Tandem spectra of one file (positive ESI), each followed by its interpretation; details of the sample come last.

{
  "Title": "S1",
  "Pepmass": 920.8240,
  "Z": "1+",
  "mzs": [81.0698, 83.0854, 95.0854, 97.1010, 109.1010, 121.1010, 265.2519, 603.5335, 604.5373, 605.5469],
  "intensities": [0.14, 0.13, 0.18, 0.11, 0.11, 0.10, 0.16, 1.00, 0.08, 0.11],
  "label": ["C6H9+", "C6H11+", "C7H11+", "C7H13+", "C8H13+", "C9H13+", "C18H33O+", "C39H71O4+", "", ""]
}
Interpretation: Tentative composition C57H110NO7+. RT = 23.2 min Collision energy 27.5.

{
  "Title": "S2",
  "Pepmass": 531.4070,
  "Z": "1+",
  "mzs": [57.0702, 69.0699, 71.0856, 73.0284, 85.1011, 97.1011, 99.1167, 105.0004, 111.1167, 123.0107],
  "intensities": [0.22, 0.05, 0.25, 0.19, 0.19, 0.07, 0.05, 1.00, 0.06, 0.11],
  "label": ["C4H9+", "C5H9+", "C5H11+", "C3H5O2+", "C6H13+", "C7H13+", "C7H15+", "C3H5O2S+", "C8H15+", "C3H7O3S+"]
}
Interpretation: [M+H]+ of C30H58O5S; probably CCCCCCCCCCCCOC(=O)CCSCCC(=O)OCCCCCCC(O)CCCCC or a near isomer. Likely class: Carboxylic acids and derivatives. RT = 23.0 min Collision energy 27.5.
Ranked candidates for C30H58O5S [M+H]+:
Didodecyl 3,3'-sulphinylbispropionate, CCCCCCCCCCCCOC(=O)CC[S+]([O-])CCC(=O)OCCCCCCCCCCCC: 30%
CCCCCCCCCCCCOC(=O)CCSCCC(=O)OCCCCCCC(O)CCCCC: 5%
CCCCCCCCCCCCOC(=O)CCSCC(O)C(=O)OCCCCCCCCCCCC: 4%
CC(C)CCCCCCCCCOC(=O)CC[S+]([O-])CCC(=O)OCCCCCCCCCC(C)C (in silico): 3%
CCCCCCCCCCCCOC(=O)CCSCCC(=O)OCCCCCCCCCCCCO (in silico): 3%
something else: 55%

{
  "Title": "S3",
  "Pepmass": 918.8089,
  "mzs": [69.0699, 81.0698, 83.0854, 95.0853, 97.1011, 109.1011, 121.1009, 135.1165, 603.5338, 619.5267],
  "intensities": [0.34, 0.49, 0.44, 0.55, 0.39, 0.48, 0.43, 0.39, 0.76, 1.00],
  "label": ["C5H9+", "C6H9+", "C6H11+", "C7H11+", "C7H13+", "C8H13+", "C9H13+", "C10H15+", "C39H71O4+", "C39H71O5+"]
}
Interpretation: Tentative composition C57H108NO7+. RT = 23.2 min Collision energy 27.5.

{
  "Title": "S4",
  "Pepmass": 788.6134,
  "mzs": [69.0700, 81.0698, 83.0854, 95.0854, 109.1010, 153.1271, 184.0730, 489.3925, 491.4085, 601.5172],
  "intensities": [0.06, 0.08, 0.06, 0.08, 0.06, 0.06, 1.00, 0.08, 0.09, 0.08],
  "label": ["C5H9+", "C6H9+", "C6H11+", "C7H11+", "C8H13+", "C10H17O+", "", "", "C31H55O4+", ""]
}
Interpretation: Tentatively CCCCCCC=CCCCCCCCCCCCC(=O)OC(COC(=O)CCCCCCCCCCCCCCCCC)COP(=O)(O)OCCNC or a related isomer (C44H86NO8P, [M+H]+). The spectrum may be mixed. RT = 23.2 min Collision energy 27.5.

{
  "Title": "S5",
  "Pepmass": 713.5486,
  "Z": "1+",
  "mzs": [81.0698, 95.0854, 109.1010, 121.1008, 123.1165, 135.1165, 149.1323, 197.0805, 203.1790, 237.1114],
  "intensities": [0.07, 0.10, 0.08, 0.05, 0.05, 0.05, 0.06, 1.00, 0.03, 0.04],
  "label": ["C6H9+", "C7H11+", "C8H13+", "C9H13+", "C9H15+", "C10H15+", "C11H17+", "C10H13O4+", "", ""]
}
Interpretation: Tentative composition C48H73O4+. RT = 23.2 min Collision energy 27.5.

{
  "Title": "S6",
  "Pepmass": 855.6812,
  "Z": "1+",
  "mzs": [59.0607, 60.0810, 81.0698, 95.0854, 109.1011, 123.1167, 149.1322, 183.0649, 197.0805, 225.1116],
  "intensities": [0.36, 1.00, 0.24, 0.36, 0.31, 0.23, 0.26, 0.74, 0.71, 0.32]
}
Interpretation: Low-mass fragments fit 149.1322 C11H17+, 123.1167 C9H15+, 109.1011 C8H13+, 95.0854 C7H11+, 81.0698 C6H9+, 60.0810 C3H10N+, 59.0607 C2H7N2+. RT = 23.0 min Collision energy 27.5.

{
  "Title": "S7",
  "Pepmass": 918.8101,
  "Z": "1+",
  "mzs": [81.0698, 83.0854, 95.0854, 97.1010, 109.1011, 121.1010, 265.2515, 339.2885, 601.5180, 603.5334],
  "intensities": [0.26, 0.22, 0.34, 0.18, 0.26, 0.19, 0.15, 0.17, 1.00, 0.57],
  "label": ["C6H9+", "C6H11+", "C7H11+", "C7H13+", "C8H13+", "C9H13+", "C18H33O+", "C21H39O3+", "C39H69O4+", "C39H71O4+"]
}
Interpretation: Tentative composition C57H108NO7+. RT = 23.0 min Collision energy 27.5.

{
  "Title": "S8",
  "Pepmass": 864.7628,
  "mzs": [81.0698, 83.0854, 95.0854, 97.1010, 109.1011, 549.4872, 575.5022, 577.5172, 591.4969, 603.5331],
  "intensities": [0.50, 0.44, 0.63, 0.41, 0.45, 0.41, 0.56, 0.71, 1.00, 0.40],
  "label": ["C6H9+", "C6H11+", "C7H11+", "C7H13+", "C8H13+", "C35H65O4+", "C37H67O4+", "C37H69O4+", "C37H67O5+", "C39H71O4+"]
}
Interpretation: Tentative composition C53H102NO7+. RT = 23.0 min Collision energy 27.5.

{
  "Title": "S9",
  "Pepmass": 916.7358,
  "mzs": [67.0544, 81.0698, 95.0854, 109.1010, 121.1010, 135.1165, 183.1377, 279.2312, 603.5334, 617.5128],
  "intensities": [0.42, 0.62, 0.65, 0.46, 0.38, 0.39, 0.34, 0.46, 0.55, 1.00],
  "label": ["C5H7+", "C6H9+", "C7H11+", "C8H13+", "C9H13+", "C10H15+", "C11H19O2+", "C18H31O2+", "C39H71O4+", "C39H69O5+"]
}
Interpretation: Tentative composition C59H98NO6+. The spectrum may be mixed. RT = 23.2 min Collision energy 27.5.

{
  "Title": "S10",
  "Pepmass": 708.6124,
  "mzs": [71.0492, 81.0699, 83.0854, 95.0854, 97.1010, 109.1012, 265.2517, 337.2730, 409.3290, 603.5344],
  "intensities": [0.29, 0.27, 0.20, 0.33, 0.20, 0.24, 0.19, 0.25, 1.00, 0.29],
  "label": ["C4H7O+", "C6H9+", "C6H11+", "C7H11+", "C7H13+", "C8H13+", "C18H33O+", "C21H37O3+", "", "C39H71O4+"]
}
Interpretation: Composition C43H82NO6+; not identified further. RT = 23.0 min Collision energy 27.5.

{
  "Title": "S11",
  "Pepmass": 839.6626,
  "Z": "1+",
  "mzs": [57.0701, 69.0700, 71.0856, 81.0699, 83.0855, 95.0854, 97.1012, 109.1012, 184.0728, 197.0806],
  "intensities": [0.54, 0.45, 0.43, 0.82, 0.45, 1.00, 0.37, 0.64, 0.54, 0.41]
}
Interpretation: Low-mass fragments fit 109.1012 C8H13+, 97.1012 C7H13+, 95.0854 C7H11+, 83.0855 C6H11+, 81.0699 C6H9+, 71.0856 C5H11+, 69.0700 C5H9+, 57.0701 C4H9+. RT = 23.2 min Collision energy 27.5.

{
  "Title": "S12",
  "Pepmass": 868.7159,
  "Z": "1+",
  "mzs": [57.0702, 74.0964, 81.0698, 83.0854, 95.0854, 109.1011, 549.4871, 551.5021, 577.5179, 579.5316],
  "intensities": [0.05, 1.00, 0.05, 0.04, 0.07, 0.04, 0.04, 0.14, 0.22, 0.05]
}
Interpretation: Low-mass fragments fit 95.0854 C7H11+, 74.0964 C4H12N+, 57.0702 C4H9+. RT = 23.2 min Collision energy 27.5.

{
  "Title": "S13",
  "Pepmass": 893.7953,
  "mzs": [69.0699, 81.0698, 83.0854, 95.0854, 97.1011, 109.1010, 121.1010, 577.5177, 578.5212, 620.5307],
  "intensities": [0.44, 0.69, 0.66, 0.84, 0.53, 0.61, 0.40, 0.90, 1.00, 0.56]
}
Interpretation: Low-mass fragments fit 121.1010 C9H13+, 109.1010 C8H13+, 97.1011 C7H13+, 95.0854 C7H11+, 83.0854 C6H11+, 81.0698 C6H9+, 69.0699 C5H9+. RT = 23.2 min Collision energy 27.5.

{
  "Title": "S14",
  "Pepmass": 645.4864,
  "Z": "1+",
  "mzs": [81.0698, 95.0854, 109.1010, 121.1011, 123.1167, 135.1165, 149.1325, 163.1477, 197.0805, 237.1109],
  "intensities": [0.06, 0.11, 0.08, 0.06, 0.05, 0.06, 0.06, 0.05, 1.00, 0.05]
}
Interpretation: Candidate ion formulas, none certain: C43H65O4+ 0.79. If right, neutral C43H64O4, [M+H]+. Under C43H65O4+: fragments: 237.1109 C13H17O4+, 197.0805 C10H13O4+, 163.1477 C12H19+, 149.1325 C11H17+, 135.1165 C10H15+, 123.1167 C9H15+, 121.1011 C9H13+, 109.1010 C8H13+, 95.0854 C7H11+, 81.0698 C6H9+. RT = 23.2 min Collision energy 27.5.

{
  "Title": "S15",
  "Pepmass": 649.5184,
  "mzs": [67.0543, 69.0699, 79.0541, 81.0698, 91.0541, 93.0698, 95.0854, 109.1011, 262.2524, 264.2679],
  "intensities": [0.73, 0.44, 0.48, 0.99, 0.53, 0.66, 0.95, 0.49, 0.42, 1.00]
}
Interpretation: Low-mass fragments fit 109.1011 C8H13+, 95.0854 C7H11+, 93.0698 C7H9+, 91.0541 C7H7+, 81.0698 C6H9+, 79.0541 C6H7+, 69.0699 C5H9+, 67.0543 C5H7+. RT = 23.2 min Collision energy 27.5.

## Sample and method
Mass spectrometer: Thermo Q Exactive Orbitrap
Study design: Heart lipidomics of wild type and CHCHD10 S55L heterozygous knock-in mice fed a control or high fat diet from in utero until 75 days. The study tests how high fat diet alters the heart lipid profile in mutant versus wild type mice.
Run type: pooled QC
Method: positive mode
Sample: treatment: Control Diet; sample source: Heart; material: Heart
Dataset: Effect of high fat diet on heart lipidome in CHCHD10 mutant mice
